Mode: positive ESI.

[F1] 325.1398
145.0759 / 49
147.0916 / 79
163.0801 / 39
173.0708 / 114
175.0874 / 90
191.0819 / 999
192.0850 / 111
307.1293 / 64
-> Likely Quinoxalinedione + 2Methyl +, Cc1cc2[nH]c(=O)c(=O)n(CC(O)C(O)C(O)CO)c2cc1C (C15H20N2O6, [M+H]+). Class: Diazanaphthalenes. Confidence 0.79. Retention 195 s.
Chance of each structure for C15H20N2O6 [M+H]+: Quinoxalinedione + 2Methyl +, Cc1cc2[nH]c(=O)c(=O)n(CC(O)C(O)C(O)CO)c2cc1C (0.79); Cc1cc2[nH]c(=O)c(=O)[nH]c2c(CC(O)C(O)C(O)CO)c1C (0.05); none of these (0.16)
Peak assignments: m/z 307.1293 C15H19N2O5+ (loss of H2O); m/z 191.0819 C10H11N2O2+ from *n1c(=O)c(=O)[nH]c2cc(C)c(C)cc21; m/z 175.0874 C10H11N2O+; m/z 173.0708 C10H9N2O+; m/z 147.0916 C9H11N2+; m/z 145.0759 C9H9N2+

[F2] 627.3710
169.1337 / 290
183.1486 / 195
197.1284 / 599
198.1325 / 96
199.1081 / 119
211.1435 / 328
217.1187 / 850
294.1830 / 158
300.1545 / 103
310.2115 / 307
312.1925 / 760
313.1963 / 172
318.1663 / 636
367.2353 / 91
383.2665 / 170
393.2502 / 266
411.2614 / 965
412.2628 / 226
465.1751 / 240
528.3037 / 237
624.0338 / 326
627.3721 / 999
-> Tentatively CCC(C)C(NC(=O)C1CCCN1C(=O)C(N)C(C)C)C(=O)NC(C(=O)N1CCCC1C(=O)NC(C(=O)O)C(C)O)C(C)O or a related isomer (C29H50N6O9, [M+H]+). Confidence 0.52. Retention 196 s.
Chance of each structure for C29H50N6O9 [M+H]+: CCC(C)C(NC(=O)C1CCCN1C(=O)C(N)C(C)C)C(=O)NC(C(=O)N1CCCC1C(=O)NC(C(=O)O)C(C)O)C(C)O (0.38); CC(C)CC(NC(=O)C1CCCN1C(=O)C(N)C(C)C)C(=O)NC(C(=O)N1CCCC1C(=O)NC(C(=O)O)C(C)O)C(C)O (in silico) (0.04); none of these (0.58)
Peak assignments: m/z 627.3721 precursor; m/z 528.3037 C24H42N5O8+ (loss of C5H9NO); m/z 318.1663 C13H24N3O6+; m/z 312.1925 C15H26N3O4+; m/z 294.1830 C15H24N3O3+; m/z 199.1081 C9H15N2O3+; m/z 197.1284 C10H17N2O2+; m/z 169.1337 C9H17N2O+

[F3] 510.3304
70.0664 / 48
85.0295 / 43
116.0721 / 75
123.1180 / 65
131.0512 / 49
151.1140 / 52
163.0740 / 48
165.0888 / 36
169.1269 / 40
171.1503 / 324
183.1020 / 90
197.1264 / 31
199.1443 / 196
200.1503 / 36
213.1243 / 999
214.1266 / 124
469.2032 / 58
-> Tentatively CC(C)C(N)C(=O)NC(C(=O)NC(C(=O)N1CCCC1C(=O)N1CCCC1C(=O)O)C(C)C)C(C)C or a related isomer (C25H43N5O6, [M+H]+). Class: Polypeptides. A better scan would help confirm this. Confidence 0.58. Retention 199 s.
Chance of each structure for C25H43N5O6 [M+H]+: CC(C)C(N)C(=O)NC(C(=O)NC(C(=O)N1CCCC1C(=O)N1CCCC1C(=O)O)C(C)C)C(C)C (0.58); none of these (0.42)
Peak assignments: m/z 213.1243 C10H17N2O3+; m/z 199.1443 C10H19N2O2+; m/z 183.1020 C10H15O3+; m/z 171.1503 C9H19N2O+; m/z 123.1180 C9H15+; m/z 116.0721 C5H10NO2+; m/z 85.0295 C4H5O2+; m/z 70.0664 C4H8N+

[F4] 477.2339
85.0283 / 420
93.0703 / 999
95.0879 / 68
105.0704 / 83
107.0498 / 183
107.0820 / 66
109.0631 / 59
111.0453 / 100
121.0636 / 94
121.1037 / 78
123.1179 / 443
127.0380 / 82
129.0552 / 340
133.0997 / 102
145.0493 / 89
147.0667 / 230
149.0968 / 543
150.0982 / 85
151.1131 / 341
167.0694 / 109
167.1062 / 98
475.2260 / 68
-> Best ion formula, uncertain: C22H37O11+. Confidence 0.70. Retention 205 s.
Peak assignments: m/z 167.1062 C10H15O2+; m/z 167.0694 C9H11O3+; m/z 151.1131 C10H15O+; m/z 149.0968 C10H13O+; m/z 147.0667 C6H11O4+; m/z 145.0493 C6H9O4+; m/z 129.0552 C6H9O3+; m/z 123.1179 C9H15+; m/z 111.0453 C6H7O2+; m/z 107.0498 C7H7O+; m/z 105.0704 C8H9+; m/z 93.0703 C7H9+; m/z 85.0283 C4H5O2+

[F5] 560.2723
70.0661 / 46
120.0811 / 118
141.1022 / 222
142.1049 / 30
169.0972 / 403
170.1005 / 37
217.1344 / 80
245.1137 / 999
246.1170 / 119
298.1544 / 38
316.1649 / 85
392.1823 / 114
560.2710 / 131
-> Likely CC(N)C(=O)N1CCCC1C(=O)NC(Cc1ccccc1)C(=O)N1CCCC1C(=O)NC(CCC(=O)O)C(=O)O or a close isomer (C27H37N5O8, [M+H]+). Class: Polypeptides. Confidence 0.78. Retention 208 s.
Chance of each structure for C27H37N5O8 [M+H]+: CC(N)C(=O)N1CCCC1C(=O)NC(Cc1ccccc1)C(=O)N1CCCC1C(=O)NC(CCC(=O)O)C(=O)O (0.78); none of these (0.22)
Peak assignments: m/z 560.2710 precursor; m/z 392.1823 C19H26N3O6+; m/z 245.1137 C10H17N2O5+; m/z 217.1344 C13H17N2O+; m/z 169.0972 C8H13N2O2+; m/z 141.1022 C7H13N2O+; m/z 120.0811 C8H10N+; m/z 70.0661 C4H8N+

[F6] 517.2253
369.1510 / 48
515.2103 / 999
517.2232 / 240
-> Best ion formula, uncertain: C22H38NaO12+. A better scan would help confirm this. Retention 208 s.

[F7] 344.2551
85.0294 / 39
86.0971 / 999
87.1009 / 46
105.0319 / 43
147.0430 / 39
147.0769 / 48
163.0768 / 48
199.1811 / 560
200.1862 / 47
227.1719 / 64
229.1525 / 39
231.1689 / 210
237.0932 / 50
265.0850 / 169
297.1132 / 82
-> Tentatively Leu-Ile-Val, CCC(C)C(NC(=O)C(N)CC(C)C)C(=O)NC(C(=O)O)C(C)C or a related isomer (C17H33N3O4, [M+H]+). Confidence 0.52. Retention 211 s.
Chance of each structure for C17H33N3O4 [M+H]+: Ile-Ile-Val, CCC(C)C(N)C(=O)NC(C(=O)NC(C(=O)O)C(C)C)C(C)CC (0.18); Leu-Ile-Val, CCC(C)C(NC(=O)C(N)CC(C)C)C(=O)NC(C(=O)O)C(C)C (0.07); Ile-Leu-Val, CCC(C)C(N)C(=O)NC(CC(C)C)C(=O)NC(C(=O)O)C(C)C (0.07); Leu-Leu-Val, CC(C)CC(N)C(=O)NC(CC(C)C)C(=O)NC(C(=O)O)C(C)C (0.05); none of these (0.63)
Peak assignments: m/z 199.1811 C11H23N2O+; m/z 163.0768 C10H11O2+; m/z 147.0769 C5H11N2O3+; m/z 86.0971 C5H12N+

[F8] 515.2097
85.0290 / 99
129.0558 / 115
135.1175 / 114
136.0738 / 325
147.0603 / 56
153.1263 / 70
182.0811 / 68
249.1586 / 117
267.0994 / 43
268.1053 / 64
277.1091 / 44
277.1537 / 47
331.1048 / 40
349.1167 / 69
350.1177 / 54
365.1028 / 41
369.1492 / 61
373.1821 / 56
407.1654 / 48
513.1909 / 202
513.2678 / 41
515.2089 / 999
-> Precursor loses C6H10O4 to 369.1492. Small ions: 135.1175 C10H15+, 85.0290 C4H5O2+. Retention 213 s.

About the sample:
Source given for the study: food metagenome
MS platform: maXis
Setting: solid material, frozen
Extract: ethanol-water (19:1)
Food category: food_source_plant
Method: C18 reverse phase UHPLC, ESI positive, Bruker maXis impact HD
Material: Pine_nuts_Pignolias
Project: GFOP - Food - Beverage - Data set 1
